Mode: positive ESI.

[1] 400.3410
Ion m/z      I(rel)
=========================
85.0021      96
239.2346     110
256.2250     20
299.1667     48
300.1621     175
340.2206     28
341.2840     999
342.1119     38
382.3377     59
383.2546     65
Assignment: Tentative composition C23H46NO4+. Some main peaks are unassigned, so the spectrum may be mixed. RT = 1151 s

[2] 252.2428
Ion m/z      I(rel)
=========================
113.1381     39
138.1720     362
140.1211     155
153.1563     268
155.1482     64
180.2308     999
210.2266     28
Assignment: Composition C15H30N3+; not identified further. A better scan would help confirm this. Some main peaks are unassigned, so the spectrum may be mixed. RT = 1152 s

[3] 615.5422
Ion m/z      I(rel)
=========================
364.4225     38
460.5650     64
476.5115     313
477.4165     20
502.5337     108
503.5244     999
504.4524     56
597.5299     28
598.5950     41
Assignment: Likely inorganic or metal-containing ion. (p = 0.80). RT = 1178 s

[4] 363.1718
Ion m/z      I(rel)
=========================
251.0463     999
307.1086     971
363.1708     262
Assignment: C20H28O4P+; most likely C20H27O4P as [M+H]+. No structure assigned. Class: Organic phosphoric acids and derivatives. (p = 0.72). RT = 1180 s.
Possible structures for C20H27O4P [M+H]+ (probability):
- bis(4-tert-butylphenyl) hydrogen phosphate, CC(C)(C)c1ccc(OP(=O)(O)Oc2ccc(C(C)(C)C)cc2)cc1: 0.28
- bis(2-tert-butylphenyl) hydrogen phosphate, CC(C)(C)c1ccccc1OP(=O)(O)Oc1ccccc1C(C)(C)C: 0.08
- not listed: 0.64
Fragment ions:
- m/z 251.0463 C12H12O4P+
- m/z 307.1086 C16H20O4P+ (C4H8 lost)
- m/z 363.1708 C20H28O4P+ precursor

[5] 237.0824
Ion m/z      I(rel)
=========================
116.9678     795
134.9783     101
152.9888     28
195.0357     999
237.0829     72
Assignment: Reads as calcium adduct ion (CaC8H21O3S+). (p = 0.93). RT = 1186 s

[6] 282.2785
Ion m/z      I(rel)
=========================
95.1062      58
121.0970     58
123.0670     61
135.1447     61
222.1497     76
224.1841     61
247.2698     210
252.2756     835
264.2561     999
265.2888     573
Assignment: Composition C18H36NO+; not identified further. A better scan would help confirm this. Some main peaks are unassigned, so the spectrum may be mixed. RT = 1196 s

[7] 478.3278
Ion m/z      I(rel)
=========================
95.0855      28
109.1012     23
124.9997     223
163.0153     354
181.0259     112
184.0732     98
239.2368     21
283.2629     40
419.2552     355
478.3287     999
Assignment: Probably LPC O-16:2, C24H48NO6P, as [M+H]+. (p = 0.72). RT = 1204 s.
Fragment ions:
- m/z 95.0855 C7H11+
- m/z 109.1012 C8H13+
- m/z 124.9997 C2H6O4P+
- m/z 163.0153 C5H8O4P+
- m/z 181.0259 C5H10O5P+
- m/z 184.0732 C5H15NO4P+
- m/z 239.2368 C16H31O+
- m/z 283.2629 C18H35O2+
- m/z 419.2552 C21H40O6P+ (C3H9N lost)
- m/z 478.3287 C24H49NO6P+ precursor

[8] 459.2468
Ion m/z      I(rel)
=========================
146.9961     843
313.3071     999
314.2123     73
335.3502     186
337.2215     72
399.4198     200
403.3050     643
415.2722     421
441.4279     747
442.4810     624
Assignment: Tentative composition C21H41NaO7P+. A better scan would help confirm this. RT = 1207 s

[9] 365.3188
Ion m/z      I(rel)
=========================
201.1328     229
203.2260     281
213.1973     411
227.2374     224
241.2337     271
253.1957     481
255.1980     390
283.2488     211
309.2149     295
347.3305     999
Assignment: Tentative composition C27H41+. A better scan would help confirm this. Some main peaks are unassigned, so the spectrum may be mixed. RT = 1237 s

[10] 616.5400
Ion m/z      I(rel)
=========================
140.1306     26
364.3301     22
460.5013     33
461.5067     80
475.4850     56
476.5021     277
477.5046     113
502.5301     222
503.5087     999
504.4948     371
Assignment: Likely inorganic or metal-containing ion. (p = 0.80). RT = 1244 s

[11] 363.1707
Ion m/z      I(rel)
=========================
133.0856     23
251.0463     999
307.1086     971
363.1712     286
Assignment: C20H28O4P+; most likely C20H27O4P as [M+H]+. No structure assigned. (p = 0.72). RT = 1251 s.
Possible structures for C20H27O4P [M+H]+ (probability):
- bis(4-tert-butylphenyl) hydrogen phosphate, CC(C)(C)c1ccc(OP(=O)(O)Oc2ccc(C(C)(C)C)cc2)cc1: 0.28
- bis(2-tert-butylphenyl) hydrogen phosphate, CC(C)(C)c1ccccc1OP(=O)(O)Oc1ccccc1C(C)(C)C: 0.08
- not listed: 0.64
Fragment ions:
- m/z 251.0463 C12H12O4P+
- m/z 307.1086 C16H20O4P+ (C4H8 lost)
- m/z 363.1712 C20H28O4P+ precursor

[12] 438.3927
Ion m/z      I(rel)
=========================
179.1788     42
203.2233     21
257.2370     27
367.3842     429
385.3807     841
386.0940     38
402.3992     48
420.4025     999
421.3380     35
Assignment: Composition C27H52NO3+; not identified further. A better scan would help confirm this. Some main peaks are unassigned, so the spectrum may be mixed. RT = 1272 s

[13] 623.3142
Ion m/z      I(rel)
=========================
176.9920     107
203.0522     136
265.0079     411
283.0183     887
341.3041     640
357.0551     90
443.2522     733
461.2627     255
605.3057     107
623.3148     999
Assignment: Probably LPI 18:0, C27H53O12P, as [M+Na]+. (p = 0.74). RT = 1279 s.
Fragment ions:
- m/z 176.9920 C3H7NaO5P+
- m/z 203.0522 C6H12NaO6+
- m/z 265.0079 C6H11NaO8P+
- m/z 283.0183 C6H13NaO9P+
- m/z 341.3041 C21H41O3+
- m/z 357.0551 C9H19NaO11P+
- m/z 443.2522 C21H41NaO6P+
- m/z 461.2627 C21H43NaO7P+
- m/z 605.3057 C27H51NaO11P+ (H2O lost)
- m/z 623.3148 C27H53NaO12P+ precursor

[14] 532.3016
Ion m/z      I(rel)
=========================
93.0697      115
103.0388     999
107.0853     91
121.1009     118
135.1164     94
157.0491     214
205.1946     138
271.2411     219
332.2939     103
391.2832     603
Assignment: C26H47NO8P+; most likely C26H46NO8P as [M+H]+. No structure assigned. Class: Glycerophospholipids. (p = 0.83). RT = 1283 s.
Fragment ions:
- m/z 93.0697 C7H9+
- m/z 103.0388 C4H7O3+
- m/z 107.0853 C8H11+
- m/z 121.1009 C9H13+
- m/z 135.1164 C10H15+
- m/z 157.0491 C7H9O4+
- m/z 205.1946 C15H25+
- m/z 271.2411 C20H31+
- m/z 332.2939 C22H38NO+
- m/z 391.2832 C24H39O4+

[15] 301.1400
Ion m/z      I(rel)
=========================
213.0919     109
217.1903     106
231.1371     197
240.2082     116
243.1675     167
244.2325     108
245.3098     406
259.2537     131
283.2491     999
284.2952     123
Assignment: Tentative composition C16H22NaO4+. Some main peaks are unassigned, so the spectrum may be mixed. RT = 1293 s

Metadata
Sample origin: Homo sapiens
Instrument: LTQ Orbitrap Velos
Run details: treatment: mock infection; extract: MPLEx chloroform/methanol, organic phase; method: lipidomics, positive mode, LTQ Orbitrap Velos, HSS T3 column; time: 48 h; material: primary human airway epithelial cells
Data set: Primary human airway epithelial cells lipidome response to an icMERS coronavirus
